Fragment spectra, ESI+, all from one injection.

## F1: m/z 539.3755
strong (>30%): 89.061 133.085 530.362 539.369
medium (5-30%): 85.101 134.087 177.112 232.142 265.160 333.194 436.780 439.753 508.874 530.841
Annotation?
By mass alone: 89.061 C4H9O2+, 85.101 C6H13+. Elutes at 6.7 min.

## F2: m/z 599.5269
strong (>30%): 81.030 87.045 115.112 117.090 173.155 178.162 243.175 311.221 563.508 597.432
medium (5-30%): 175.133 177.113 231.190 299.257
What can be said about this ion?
Neutral losses: 2 H2O to 563.508. By mass alone: 115.112 C7H15O+, 87.045 C4H7O2+. Elutes at 8.7 min.

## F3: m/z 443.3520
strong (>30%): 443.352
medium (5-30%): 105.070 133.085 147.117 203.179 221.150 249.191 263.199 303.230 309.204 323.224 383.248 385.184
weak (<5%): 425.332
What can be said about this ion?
By mass alone: 147.117 C11H15+, 105.070 C8H9+. Elutes at 5.8 min.

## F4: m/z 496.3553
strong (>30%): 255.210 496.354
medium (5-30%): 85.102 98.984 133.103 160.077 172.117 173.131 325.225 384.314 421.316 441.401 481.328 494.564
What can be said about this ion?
By mass alone: 85.102 C6H13+. Elutes at 8.6 min.

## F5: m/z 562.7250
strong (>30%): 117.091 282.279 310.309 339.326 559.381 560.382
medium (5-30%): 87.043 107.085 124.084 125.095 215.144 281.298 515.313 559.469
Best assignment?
By mass alone: 107.085 C8H11+, 87.043 C4H7O2+. Elutes at 8.9 min.

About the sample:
Organism or sample type: Homo sapiens
Mass spectrometer: maXis
Study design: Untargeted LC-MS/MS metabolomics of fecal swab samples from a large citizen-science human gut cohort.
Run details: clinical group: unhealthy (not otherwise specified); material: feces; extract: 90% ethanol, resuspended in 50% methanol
Data set: AmericanGut3K dataset
